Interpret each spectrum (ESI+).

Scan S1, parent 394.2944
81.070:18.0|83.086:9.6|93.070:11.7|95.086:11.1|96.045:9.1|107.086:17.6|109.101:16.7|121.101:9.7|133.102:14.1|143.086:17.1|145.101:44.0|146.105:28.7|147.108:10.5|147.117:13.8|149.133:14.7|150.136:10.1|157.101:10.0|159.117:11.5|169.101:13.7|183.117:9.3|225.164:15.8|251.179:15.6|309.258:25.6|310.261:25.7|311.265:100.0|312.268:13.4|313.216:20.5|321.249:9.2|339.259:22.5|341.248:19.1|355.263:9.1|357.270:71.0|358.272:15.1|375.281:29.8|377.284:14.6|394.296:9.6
Best ion formula, uncertain: C23H40NO4+. A better scan would help confirm this. Much of the strong signal is not assigned to this ion. It comes off at 283 s.

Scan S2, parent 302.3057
55.055:1.0 C4H7+|57.070:2.9 C4H9+|69.070:1.7 C5H9+|70.065:2.2|71.086:1.3 C5H11+|79.054:0.9 C6H7+|81.070:3.6 C6H9+|83.086:1.4 C6H11+|88.076:6.6|90.977:0.9|91.891:1.8|93.070:2.1 C7H9+|95.086:3.1 C7H11+|97.101:1.2 C7H13+|102.091:1.6|106.086:5.4|107.086:2.2 C8H11+|109.101:2.5 C8H13+|111.117:1.2 C8H15+|119.086:1.6|121.101:1.0 C9H13+|123.117:1.1 C9H15+|124.076:2.4|127.112:0.9 C8H15O+|133.101:1.1|135.080:0.9|135.117:1.3 C10H15+|137.097:0.9|147.117:1.0|149.097:1.0|180.102:10.1|181.105:1.1|249.185:1.2|284.295:4.2 C18H38NO+|285.189:1.9|302.306:100.0 C18H40NO2+ (precursor)
Ion formula C18H40NO2+; adduct and structure open. It comes off at 283 s.

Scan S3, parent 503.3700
55.055:9.7 C4H7+|67.055:14.7 C5H7+|69.070:21.0 C5H9+|79.055:13.4 C6H7+|81.070:35.0 C6H9+|83.086:10.4 C6H11+|95.086:34.6 C7H11+|97.065:12.5 C6H9O+|105.070:13.0 C8H9+|107.049:12.0 C7H7O+|107.086:21.3 C8H11+|109.101:24.0 C8H13+|119.086:11.9 C9H11+|121.101:12.2 C9H13+|123.081:13.2 C8H11O+|123.117:12.2 C9H15+|125.096:9.6 C8H13O+|131.086:18.7 C10H11+|133.101:16.8 C10H13+|135.081:16.4 C9H11O+|135.117:17.0 C10H15+|137.060:10.0 C8H9O2+|145.102:22.4 C11H13+|149.096:11.1 C10H13O+|149.133:12.4 C11H17+|159.117:11.9 C12H15+|161.133:13.3 C12H17+|163.112:19.5 C11H15O+|173.097:12.3 C12H13O+|189.128:10.6 C13H17O+|191.107:56.0 C12H15O2+|209.118:47.0 C12H17O3+|227.128:43.7 C12H19O4+|245.139:9.8 C12H21O5+|435.249:24.6|503.370:100.0 C29H52NaO5+ (precursor)
Best ion formula, uncertain: C29H52NaO5+. Another ion of the same compound would help confirm this. It comes off at 284 s.

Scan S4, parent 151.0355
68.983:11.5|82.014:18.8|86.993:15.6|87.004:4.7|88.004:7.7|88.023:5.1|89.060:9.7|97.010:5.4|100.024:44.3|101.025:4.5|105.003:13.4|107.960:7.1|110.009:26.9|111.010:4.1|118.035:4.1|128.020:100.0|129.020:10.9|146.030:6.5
Probably not a sample metabolite as such: magnesium adduct ion, MgC5H7N2O2+. It comes off at 287 s.

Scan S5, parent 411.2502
67.055:2.4 C5H7+|69.070:4.8 C5H9+|81.070:3.7 C6H9+|83.086:1.4 C6H11+|89.060:1.8|91.054:1.0 C7H7+|93.070:2.3 C7H9+|95.086:3.2 C7H11+|97.065:1.1 C6H9O+|105.070:1.6 C8H9+|107.086:2.4 C8H11+|109.102:1.4 C8H13+|119.086:2.4 C9H11+|121.101:2.0 C9H13+|131.086:1.1 C10H11+|133.102:2.2 C10H13+|135.081:1.2 C9H11O+|137.060:1.5 C8H9O2+|145.102:2.0 C11H13+|147.117:1.2 C11H15+|149.133:1.9 C11H17+|151.076:1.8 C9H11O2+|151.112:1.2 C10H15O+|161.096:1.5 C11H13O+|161.133:1.4 C12H17+|175.112:2.0 C12H15O+|175.149:1.4 C13H19+|191.107:1.2 C12H15O2+|195.123:1.4|199.149:1.6 C15H19+|236.172:1.5|271.206:1.2 C19H27O+|311.264:1.5|357.271:2.6|395.294:1.0|411.251:100.0 C24H36NaO4+ (precursor)
Likely formula C24H36O4 ([M+Na]+, ion C24H36NaO4+). Another ion of the same compound would help confirm this. It comes off at 288 s.

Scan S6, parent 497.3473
55.055:22.9 C4H7+|67.055:36.7 C5H7+|69.070:30.6 C5H9+|79.054:17.1 C6H7+|81.070:100.0 C6H9+|83.086:24.4 C6H11+|85.065:27.8 C5H9O+|93.070:39.1 C7H9+|95.086:81.7 C7H11+|99.081:50.4 C6H11O+|101.060:29.1 C5H9O2+|105.070:21.3 C8H9+|107.086:33.9 C8H11+|109.101:45.7 C8H13+|111.044:32.3 C6H7O2+|113.096:15.2 C7H13O+|119.086:25.8 C9H11+|121.101:33.3 C9H13+|123.117:14.0 C9H15+|131.086:21.0 C10H11+|133.102:24.0 C10H13+|135.081:17.1 C9H11O+|135.117:23.9 C10H15+|145.102:28.6 C11H13+|147.117:19.4 C11H15+|149.096:22.8 C10H13O+|149.133:17.1 C11H17+|159.117:20.0 C12H15+|161.133:23.1 C12H17+|173.133:14.2 C13H17+|185.133:15.3 C14H17+|187.149:18.1 C14H19+|203.144:13.8 C14H19O+|221.154:22.2 C14H21O2+|223.169:15.0 C14H23O2+|237.149:15.0 C14H21O3+
Best ion formula, uncertain: C28H49O7+. A better scan would help confirm this. It comes off at 289 s.

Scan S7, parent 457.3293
57.070:7.2 C4H9+|67.055:5.6 C5H7+|69.070:8.3 C5H9+|79.054:5.4 C6H7+|81.070:18.7 C6H9+|91.891:6.4|93.070:12.3 C7H9+|95.086:20.6 C7H11+|97.101:7.2 C7H13+|99.081:6.4 C6H11O+|107.086:12.8 C8H11+|109.101:23.2 C8H13+|119.086:11.9 C9H11+|121.065:6.1 C8H9O+|121.101:11.4 C9H13+|123.042:5.1 C5H8NaO2+|123.117:5.5 C9H15+|133.102:9.3 C10H13+|135.081:11.9 C9H11O+|135.117:10.4 C10H15+|147.117:9.6 C11H15+|149.096:15.8 C10H13O+|151.075:8.2 C9H11O2+|159.117:7.0 C12H15+|161.132:7.5 C12H17+|163.149:5.0 C12H19+|165.091:47.9 C10H13O2+|173.133:5.5 C13H17+|189.128:8.3 C13H17O+|191.107:6.2 C12H15O2+|201.128:6.3 C14H17O+|205.122:9.7 C13H17O2+|219.138:7.5 C14H19O2+|237.148:9.1 C14H21O3+|255.159:5.3 C14H23O4+|457.329:100.0 C27H46NaO4+ (precursor)
Best ion formula, uncertain: C27H46NaO4+. A better scan would help confirm this. It comes off at 289 s.

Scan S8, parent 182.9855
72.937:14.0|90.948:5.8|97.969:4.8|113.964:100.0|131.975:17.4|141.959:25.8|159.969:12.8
Reads as inorganic or metal-containing ion. It comes off at 291 s.

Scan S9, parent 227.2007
55.055:10.8 C4H7+|57.070:12.5 C4H9+|67.055:15.6 C5H7+|69.070:55.0 C5H9+|81.070:30.3 C6H9+|83.086:28.0 C6H11+|85.065:19.0 C5H9O+|90.977:100.0|93.070:18.0 C7H9+|95.086:87.5 C7H11+|97.101:17.6 C7H13+|99.081:8.8 C6H11O+|107.086:31.0 C8H11+|109.101:77.8 C8H13+|111.081:8.9 C7H11O+|111.117:10.6 C8H15+|116.952:20.0|117.960:16.8|118.968:8.4|119.975:23.7|121.101:58.9 C9H13+|123.117:29.5 C9H15+|127.112:11.6 C8H15O+|135.117:37.5|139.112:9.6 C9H15O+|145.955:14.5|149.133:28.2 C11H17+|151.148:60.3 C11H19+|158.964:11.7|163.941:8.5|163.965:33.3|186.186:19.0|191.107:9.0|191.180:50.7 C14H23+|192.183:9.7|227.201:13.1 C14H27O2+ (precursor)
Likely formula C14H26O2 ([M+H]+, ion C14H27O2+). It comes off at 291 s.

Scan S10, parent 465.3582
67.055:18.9 C5H7+|81.070:39.3 C6H9+|83.086:14.6 C6H11+|93.070:20.4 C7H9+|95.086:42.3 C7H11+|97.101:11.1 C7H13+|99.081:11.3 C6H11O+|105.070:15.1 C8H9+|107.086:19.5 C8H11+|109.101:22.5 C8H13+|119.086:19.7 C9H11+|121.101:19.2 C9H13+|123.117:14.5 C9H15+|131.086:11.2 C10H11+|133.102:24.0 C10H13+|135.081:13.9 C9H11O+|135.117:22.7 C10H15+|143.086:13.3 C11H11+|145.102:17.9 C11H13+|147.117:16.7 C11H15+|151.076:100.0 C9H11O2+|152.079:13.3|157.101:13.7 C12H13+|159.117:14.2 C12H15+|161.133:11.2 C12H17+|165.092:13.8 C10H13O2+|175.112:27.0 C12H15O+|177.091:20.7 C11H13O2+|187.149:11.2 C14H19+|189.128:12.4 C13H17O+|191.107:40.2 C12H15O2+|213.165:13.0 C16H21+|395.295:77.9 C27H39O2+|411.289:12.2|413.305:50.0 C27H41O3+|429.301:12.3
Likely formula C28H48O5 ([M+H]+, ion C28H49O5+). A better scan would help confirm this. It comes off at 292 s.
Candidates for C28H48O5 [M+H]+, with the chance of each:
11% Cc1c(O)cc2c(c1C)OC(C)(CCCC(C)CCCC(C)(O)CCC(O)C(C)(C)O)CC2 (in silico)
89% other

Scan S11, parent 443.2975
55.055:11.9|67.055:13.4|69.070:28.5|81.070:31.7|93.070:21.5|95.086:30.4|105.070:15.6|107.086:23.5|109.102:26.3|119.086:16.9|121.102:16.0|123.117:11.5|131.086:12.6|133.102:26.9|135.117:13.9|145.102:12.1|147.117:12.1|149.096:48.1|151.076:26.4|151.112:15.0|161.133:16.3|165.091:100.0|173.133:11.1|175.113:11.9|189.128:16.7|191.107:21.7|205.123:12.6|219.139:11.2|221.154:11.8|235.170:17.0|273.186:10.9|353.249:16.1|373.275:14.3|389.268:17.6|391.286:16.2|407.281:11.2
Low-mass fragments fit 173.133 C13H17+, 161.133 C12H17+, 151.112 C10H15O+, 149.096 C10H13O+, 147.117 C11H15+, 145.102 C11H13+, 135.117 C10H15+, 133.102 C10H13+, 131.086 C10H11+, 123.117 C9H15+, 121.102 C9H13+, 119.086 C9H11+, 109.102 C8H13+, 107.086 C8H11+, 105.070 C8H9+, 95.086 C7H11+, 93.070 C7H9+, 81.070 C6H9+, 69.070 C5H9+, 67.055 C5H7+, 55.055 C4H7+. It comes off at 293 s.

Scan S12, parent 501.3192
55.055:14.7 C4H7+|67.055:25.4 C5H7+|79.055:17.2 C6H7+|81.070:46.1 C6H9+|85.065:12.6 C5H9O+|91.054:16.4 C7H7+|91.892:12.8|93.070:33.8 C7H9+|95.086:44.1 C7H11+|107.086:18.3 C8H11+|109.101:16.9 C8H13+|111.044:14.8 C6H7O2+|121.065:15.1 C8H9O+|121.102:15.7 C9H13+|123.081:26.6 C8H11O+|123.117:14.4 C9H15+|131.086:18.6 C10H11+|133.102:20.6 C10H13+|135.117:23.0 C10H15+|137.060:12.9 C8H9O2+|145.102:14.9 C11H13+|147.117:32.7 C11H15+|149.096:14.2 C10H13O+|161.096:17.0 C11H13O+|161.133:26.2 C12H17+|173.133:18.3 C13H17+|203.143:12.5 C14H19O+|205.122:13.0 C13H17O2+|205.159:15.1 C14H21O+|207.103:14.1 C12H15O3+|337.272:11.8 C19H38NaO3+|464.345:12.5|466.184:13.4|470.511:14.6|498.685:13.0|501.319:100.0 C28H46NaO6+ (precursor)
Likely formula C28H46O6 ([M+Na]+, ion C28H46NaO6+). Another ion of the same compound would help confirm this. It comes off at 293 s.

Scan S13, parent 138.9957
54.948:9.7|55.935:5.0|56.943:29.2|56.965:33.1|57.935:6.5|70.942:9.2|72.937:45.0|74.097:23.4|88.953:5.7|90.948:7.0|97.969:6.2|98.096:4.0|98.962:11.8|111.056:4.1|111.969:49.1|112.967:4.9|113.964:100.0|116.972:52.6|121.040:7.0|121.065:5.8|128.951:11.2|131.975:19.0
Reads as inorganic or metal-containing ion. It comes off at 295 s.

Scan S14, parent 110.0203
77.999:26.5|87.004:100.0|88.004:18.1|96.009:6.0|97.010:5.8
Probably not a sample metabolite as such: magnesium adduct ion, MgC2H4N3O+. It comes off at 295 s.

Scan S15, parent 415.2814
69.070:9.6 C5H9+|81.070:18.7 C6H9+|93.070:9.2 C7H9+|95.086:17.9 C7H11+|105.070:19.5 C8H9+|107.086:18.6 C8H11+|109.101:12.9 C8H13+|111.044:13.4 C6H7O2+|111.117:7.4 C8H15+|119.086:47.1 C9H11+|121.101:18.9 C9H13+|123.117:7.7 C9H15+|125.096:15.6 C8H13O+|131.086:7.3 C10H11+|133.102:16.4 C10H13+|135.117:11.5 C10H15+|137.060:10.2 C8H9O2+|139.112:18.4 C9H15O+|145.102:14.1 C11H13+|147.117:9.0 C11H15+|149.133:6.9 C11H17+|159.117:16.7 C12H15+|163.112:12.8 C11H15O+|167.107:17.9 C10H15O2+|173.133:8.5 C13H17+|177.091:11.9 C11H13O2+|181.123:22.5 C11H17O2+|215.180:100.0 C16H23+|216.183:17.0|253.195:15.4|271.206:9.6 C19H27O+|299.237:8.6 C21H31O+|317.248:9.6 C21H33O2+|397.310:50.2|398.314:14.1|415.282:93.0 C24H40NaO4+ (precursor)
Best ion formula, uncertain: C24H40NaO4+. It comes off at 299 s.
Candidates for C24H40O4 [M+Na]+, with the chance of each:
10% Deoxycholic acid, CC(CCC(=O)O)C1CCC2C3CCC4CC(O)CCC4(C)C3CC(O)C12C
10% ChenoDeoxyCholic acid, CC(CCC(=O)O)C1CCC2C3C(O)CC4CC(O)CCC4(C)C3CCC12C
5% Hyodeoxycholic acid, CC(CCC(=O)O)C1CCC2C3CC(O)C4CC(O)CCC4(C)C3CCC12C
4% CC(CCC(=O)O)C1CCC2C3CCC4CC(O)CCC4(C)C3C(O)CC12C
3% Isodeoxycholic acid, CC(CCC(=O)O)C1CCC2C3C(O)CC4CCCCC4(C)C3CC(O)C12C
68% other

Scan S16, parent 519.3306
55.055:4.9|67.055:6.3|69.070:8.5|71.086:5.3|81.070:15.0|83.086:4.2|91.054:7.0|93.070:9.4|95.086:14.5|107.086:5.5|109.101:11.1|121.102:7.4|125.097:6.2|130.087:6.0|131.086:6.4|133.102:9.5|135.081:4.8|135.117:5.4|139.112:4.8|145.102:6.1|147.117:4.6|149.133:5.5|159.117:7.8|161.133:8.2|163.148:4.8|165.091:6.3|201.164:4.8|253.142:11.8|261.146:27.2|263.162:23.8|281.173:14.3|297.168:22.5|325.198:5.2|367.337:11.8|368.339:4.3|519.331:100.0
Low-mass fragments fit 163.148 C12H19+, 161.133 C12H17+, 159.117 C12H15+, 149.133 C11H17+, 147.117 C11H15+, 145.102 C11H13+, 139.112 C9H15O+, 135.117 C10H15+, 135.081 C9H11O+, 133.102 C10H13+, 131.086 C10H11+, 130.087 C6H12NO2+, 125.097 C8H13O+, 121.102 C9H13+, 109.101 C8H13+, 107.086 C8H11+, 95.086 C7H11+, 93.070 C7H9+, 91.054 C7H7+, 83.086 C6H11+, 81.070 C6H9+, 71.086 C5H11+, 69.070 C5H9+, 67.055 C5H7+, 55.055 C4H7+. Possible markers: 91.054 (benzyl or tropylium). It comes off at 301 s.

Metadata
Organism or sample type: Homo sapiens
MS platform: Q Exactive
Preparation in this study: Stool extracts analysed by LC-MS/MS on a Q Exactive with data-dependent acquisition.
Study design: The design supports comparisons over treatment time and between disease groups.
This injection: material: feces; time: week 2; clinical group: ulcerative colitis
Dataset: Untargeted Metabolomics Samples UCSD
